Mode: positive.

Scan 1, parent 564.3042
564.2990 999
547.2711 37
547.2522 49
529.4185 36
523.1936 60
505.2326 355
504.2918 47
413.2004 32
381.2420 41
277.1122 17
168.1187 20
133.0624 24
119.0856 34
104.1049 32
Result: Losses from the precursor: C3H9N to 505.2326. Small ions: 119.0856 C9H11+. No confident formula. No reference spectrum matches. Retention time: 69 s.

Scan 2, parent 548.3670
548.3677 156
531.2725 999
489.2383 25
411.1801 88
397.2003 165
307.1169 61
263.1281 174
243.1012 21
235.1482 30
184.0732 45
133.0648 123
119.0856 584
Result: Ion formula C28H55NO7P+; adduct and structure open. Retention time: 125 s.

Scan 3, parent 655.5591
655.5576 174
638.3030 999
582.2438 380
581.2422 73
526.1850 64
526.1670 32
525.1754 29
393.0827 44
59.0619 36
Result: Tentative composition C38H75N2O6+. This ion alone may not settle the call. Some main peaks are unassigned, so the spectrum may be mixed. Retention time: 191 s.

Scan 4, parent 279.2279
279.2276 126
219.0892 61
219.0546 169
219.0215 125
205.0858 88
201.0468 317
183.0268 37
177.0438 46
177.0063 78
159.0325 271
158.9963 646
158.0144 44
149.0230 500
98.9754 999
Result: Tentative composition C16H32NaO2+. This ion alone may not settle the call. Some main peaks are unassigned, so the spectrum may be mixed. Retention time: 133 s.

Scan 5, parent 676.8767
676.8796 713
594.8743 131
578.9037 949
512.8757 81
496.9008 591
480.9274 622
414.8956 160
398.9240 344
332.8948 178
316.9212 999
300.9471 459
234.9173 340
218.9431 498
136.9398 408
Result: Reads as inorganic or metal-containing ion. Confidence 0.80. Retention time: 25 s.

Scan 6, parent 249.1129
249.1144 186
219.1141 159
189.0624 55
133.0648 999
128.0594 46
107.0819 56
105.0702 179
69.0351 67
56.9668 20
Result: Ranked ion formulas (unconfirmed): C14H17O4+ 0.53. Top candidate: [M+H]+ of C14H16O4. Under C14H17O4+: main product ions: 133.0648 C9H9O+, 105.0702 C8H9+. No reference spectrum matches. Retention time: 75 s.

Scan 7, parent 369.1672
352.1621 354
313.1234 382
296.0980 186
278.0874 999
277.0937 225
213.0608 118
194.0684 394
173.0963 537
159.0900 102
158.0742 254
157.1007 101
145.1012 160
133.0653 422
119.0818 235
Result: Tentative composition C20H26NaO5+. Retention time: 63 s.

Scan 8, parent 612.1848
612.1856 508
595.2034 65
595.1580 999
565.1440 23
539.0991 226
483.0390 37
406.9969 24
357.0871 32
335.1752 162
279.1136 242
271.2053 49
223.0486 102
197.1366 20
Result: Losses from the precursor: NH3 to 595.1580. Ranked ion formulas (unconfirmed): C22H34N3O17+ 0.51. Under C22H34N3O17+: fragment formulas: 595.1580 C22H31N2O17+, 539.0991 C18H23N2O17+, 335.1752 C21H23N2O2+, 279.1136 C17H15N2O2+, 271.2053 C19H27O+, 223.0486 C13H7N2O2+. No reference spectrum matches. Retention time: 74 s.

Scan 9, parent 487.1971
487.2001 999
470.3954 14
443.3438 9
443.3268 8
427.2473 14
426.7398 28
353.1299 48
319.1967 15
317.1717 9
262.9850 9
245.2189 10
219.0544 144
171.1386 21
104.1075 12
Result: Small ions: 171.1386 C10H19O2+, 104.1075 C5H14NO+. No confident formula. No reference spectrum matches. Retention time: 116 s.

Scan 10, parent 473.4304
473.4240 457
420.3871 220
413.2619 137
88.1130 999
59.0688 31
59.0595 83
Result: Small ions: 88.1130 C5H14N+, 59.0595 C2H7N2+. Ranked ion formulas (unconfirmed): C27H57N2O4+ 0.09. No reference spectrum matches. Retention time: 180 s.

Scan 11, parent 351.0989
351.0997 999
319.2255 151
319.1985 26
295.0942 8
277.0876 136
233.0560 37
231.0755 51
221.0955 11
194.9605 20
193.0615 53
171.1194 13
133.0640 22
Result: Ion formula C19H20KO4+; adduct and structure open. This ion alone may not settle the call. Retention time: 68 s.

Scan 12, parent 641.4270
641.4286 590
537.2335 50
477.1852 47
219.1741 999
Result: Ranked ion formulas (unconfirmed): C35H61O10+ 0.16. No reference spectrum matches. Retention time: 206 s.

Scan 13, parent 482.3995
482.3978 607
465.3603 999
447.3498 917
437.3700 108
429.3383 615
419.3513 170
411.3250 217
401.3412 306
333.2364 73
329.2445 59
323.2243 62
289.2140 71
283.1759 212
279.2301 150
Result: Ranked ion formulas (unconfirmed): C32H52NO2+ 0.70. Top candidate: [M+H]+ of C32H51NO2. Under C32H52NO2+: fragment formulas: 411.3250 C28H43O2+, 401.3412 C27H45O2+, 279.2301 C18H31O2+. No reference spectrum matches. Retention time: 63 s.

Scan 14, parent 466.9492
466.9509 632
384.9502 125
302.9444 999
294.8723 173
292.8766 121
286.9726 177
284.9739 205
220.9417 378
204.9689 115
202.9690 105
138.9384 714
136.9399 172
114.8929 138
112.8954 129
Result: Reads as inorganic or metal-containing ion. Confidence 0.80. Retention time: 25 s.

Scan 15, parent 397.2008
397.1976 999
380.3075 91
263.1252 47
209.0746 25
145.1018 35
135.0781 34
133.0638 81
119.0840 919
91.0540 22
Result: Ion formula C24H29O5+; adduct and structure open. A better scan would help confirm this. Retention time: 37 s.

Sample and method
Run type: pooled QC
Method: positive mode
Title: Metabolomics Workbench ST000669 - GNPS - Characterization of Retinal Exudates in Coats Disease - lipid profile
Keywords: Metabolomics Workbench, ST000669, MS analysis
